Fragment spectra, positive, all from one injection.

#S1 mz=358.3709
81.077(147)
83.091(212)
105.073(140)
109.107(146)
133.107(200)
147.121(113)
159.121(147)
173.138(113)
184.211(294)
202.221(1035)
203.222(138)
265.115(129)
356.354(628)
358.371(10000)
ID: The ion is C22H48NO2+. A better scan would help confirm this. Eluted at 4.7 min.

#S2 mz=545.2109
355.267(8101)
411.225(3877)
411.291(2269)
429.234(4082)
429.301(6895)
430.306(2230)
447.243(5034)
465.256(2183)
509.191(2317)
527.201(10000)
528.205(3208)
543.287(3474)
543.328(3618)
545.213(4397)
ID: Losses from the precursor: H2O to 527.201, 2 H2O to 509.191, SO3 to 465.256. Eluted at 4.8 min.

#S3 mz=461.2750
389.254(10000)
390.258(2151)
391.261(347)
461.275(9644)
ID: Likely formula C21H42O9 ([M+Na]+, ion C21H42NaO9+). Eluted at 4.8 min.
Possible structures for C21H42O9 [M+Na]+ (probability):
CC(O)COC(C)COC(C)COC(C)COC(C)COC(C)COCCC(=O)O (24%)
CC(O)COC(C)COC(C)COC(C)COC(C)COC(C)COC(C)C(=O)O (in silico) (11%)
something else (65%)

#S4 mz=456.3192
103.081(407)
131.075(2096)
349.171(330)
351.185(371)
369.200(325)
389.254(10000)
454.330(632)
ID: Likely formula C21H42O9 ([M+NH4]+, ion C21H46NO9+). A better scan would help confirm this. Eluted at 4.8 min.
Assigned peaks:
389.254 = C20H37O7+ loss of CH9NO2

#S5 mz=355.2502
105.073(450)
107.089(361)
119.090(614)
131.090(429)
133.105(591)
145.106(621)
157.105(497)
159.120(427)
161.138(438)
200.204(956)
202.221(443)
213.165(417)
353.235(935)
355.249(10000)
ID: Tentative composition C20H35O5+. Eluted at 4.8 min.

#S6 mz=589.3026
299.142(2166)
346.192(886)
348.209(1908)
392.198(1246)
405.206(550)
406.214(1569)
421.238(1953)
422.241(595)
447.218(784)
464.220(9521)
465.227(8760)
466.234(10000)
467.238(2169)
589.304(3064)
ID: Likely formula C33H40N4O6 ([M+H]+, ion C33H41N4O6+). Likely class: Tetrapyrroles and derivatives. Eluted at 4.8 min.
Assigned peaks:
589.304 = C33H41N4O6+ precursor
466.234 = C26H32N3O5+ loss of C7H9NO
465.227 = C28H33O6+ loss of C5H8N4
464.220 = C26H30N3O5+ loss of C7H11NO
447.218 = C28H31O5+ loss of C5H10N4O
406.214 = C24H28N3O3+ loss of C9H13NO3
392.198 = C23H26N3O3+ loss of C10H15NO3
348.209 = C22H26N3O+
346.192 = C22H24N3O+
Possible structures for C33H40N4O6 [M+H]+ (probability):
CC=C1C(=CC2=NC(=Cc3[nH]c(CC4NC(=O)C(CC)=C4C)c(C)c3CCC(=O)O)C(CCC(=O)O)=C2C)NC(=O)C1C (in silico) (13%)
something else (87%)

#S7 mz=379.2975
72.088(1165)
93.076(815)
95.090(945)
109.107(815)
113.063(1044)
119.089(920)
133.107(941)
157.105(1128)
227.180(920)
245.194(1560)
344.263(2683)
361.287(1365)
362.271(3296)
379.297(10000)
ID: Tentative composition C22H39N2O3+. Eluted at 4.9 min.

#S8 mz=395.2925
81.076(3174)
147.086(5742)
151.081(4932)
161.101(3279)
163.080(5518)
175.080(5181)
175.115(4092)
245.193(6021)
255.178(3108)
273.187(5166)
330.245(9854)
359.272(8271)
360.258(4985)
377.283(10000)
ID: Losses from the precursor: H2O to 377.283, H2O + NH3 to 360.258, 2 H2O to 359.272. Eluted at 4.9 min.

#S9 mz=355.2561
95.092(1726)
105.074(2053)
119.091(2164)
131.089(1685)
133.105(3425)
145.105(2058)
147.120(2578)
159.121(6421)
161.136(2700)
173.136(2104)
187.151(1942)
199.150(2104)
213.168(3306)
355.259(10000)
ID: Tentative formulas, best first: C18H35N4OS+ (score 0.25, explains 74%). Eluted at 5.0 min.

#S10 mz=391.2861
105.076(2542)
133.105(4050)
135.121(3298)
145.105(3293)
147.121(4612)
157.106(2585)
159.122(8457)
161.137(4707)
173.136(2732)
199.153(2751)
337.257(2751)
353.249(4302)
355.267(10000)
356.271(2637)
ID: The ion is C24H39O4+. A better scan would help confirm this. Some main peaks are unassigned, so the spectrum may be mixed. Eluted at 5.0 min.

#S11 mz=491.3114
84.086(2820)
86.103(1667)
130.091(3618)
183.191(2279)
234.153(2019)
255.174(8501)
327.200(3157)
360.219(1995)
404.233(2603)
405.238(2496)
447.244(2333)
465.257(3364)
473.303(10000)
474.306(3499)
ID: Tentative composition C27H43N2O6+. A better scan would help confirm this. Eluted at 5.1 min.
Assigned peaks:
473.303 = C27H41N2O5+ loss of H2O
405.238 = C22H33N2O5+ loss of C5H10O
360.219 = C21H30NO4+ loss of C6H13NO2

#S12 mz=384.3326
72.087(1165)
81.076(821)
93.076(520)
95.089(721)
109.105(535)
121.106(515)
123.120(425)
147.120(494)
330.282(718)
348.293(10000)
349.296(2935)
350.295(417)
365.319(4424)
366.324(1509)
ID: Unassigned. Eluted at 5.1 min.

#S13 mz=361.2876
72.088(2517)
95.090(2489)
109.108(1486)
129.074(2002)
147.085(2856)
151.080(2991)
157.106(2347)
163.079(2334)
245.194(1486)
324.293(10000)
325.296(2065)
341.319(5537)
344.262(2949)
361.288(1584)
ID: The ion is C22H37N2O2+. A better scan would help confirm this. Some main peaks are unassigned, so the spectrum may be mixed. Eluted at 5.1 min.

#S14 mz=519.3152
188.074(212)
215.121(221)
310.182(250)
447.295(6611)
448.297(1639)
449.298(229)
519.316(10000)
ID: Tentative composition C24H48NaO10+. Another ion of the same compound would help confirm this. Eluted at 5.1 min.

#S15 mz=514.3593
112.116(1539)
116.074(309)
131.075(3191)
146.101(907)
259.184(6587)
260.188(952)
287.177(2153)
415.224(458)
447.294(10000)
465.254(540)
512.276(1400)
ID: Tentative composition C24H52NO10+. A better scan would help confirm this. Eluted at 5.2 min.
Assigned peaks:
447.294 = C23H43O8+ loss of CH9NO2

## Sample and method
Source: Mus musculus
MS platform: impact
Study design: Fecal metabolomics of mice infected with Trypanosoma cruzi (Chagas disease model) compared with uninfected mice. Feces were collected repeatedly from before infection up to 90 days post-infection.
Extract: 50% methanol
Infection phase: pre
Time: day 0 post-infection
Treatment: uninfected control
Method: LC-MS C18 positive ESI, maXis Impact
Latitude and longitude as deposited: 32.84 N, 117.26 W
Material: feces
Health: healthy
Accession: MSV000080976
